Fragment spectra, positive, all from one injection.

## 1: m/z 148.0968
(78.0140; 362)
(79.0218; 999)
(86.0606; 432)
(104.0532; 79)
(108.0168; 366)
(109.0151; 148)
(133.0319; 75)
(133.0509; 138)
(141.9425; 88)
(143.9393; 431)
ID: Best ion formula, uncertain: C6H14NO3+. Some main peaks are unassigned, so the spectrum may be mixed. tR 105 s.

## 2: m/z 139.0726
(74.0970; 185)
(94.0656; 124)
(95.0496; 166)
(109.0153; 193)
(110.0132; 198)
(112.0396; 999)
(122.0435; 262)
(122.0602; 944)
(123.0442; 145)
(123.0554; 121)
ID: Best ion formula, uncertain: C4H7N6+. This spectrum alone may not be enough to confirm it. Some main peaks are unassigned, so the spectrum may be mixed. tR 106 s.

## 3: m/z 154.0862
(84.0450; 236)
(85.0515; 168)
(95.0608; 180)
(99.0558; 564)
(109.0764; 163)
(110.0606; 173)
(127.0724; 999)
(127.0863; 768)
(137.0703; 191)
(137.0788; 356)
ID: Best ion formula, uncertain: C8H12NO2+. Some main peaks are unassigned, so the spectrum may be mixed. tR 106 s.

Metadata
Organism listed for the study: Streptomyces
MS platform: Q Exactive
Sample metadata: extract: methanol; genotype: wild type
Project: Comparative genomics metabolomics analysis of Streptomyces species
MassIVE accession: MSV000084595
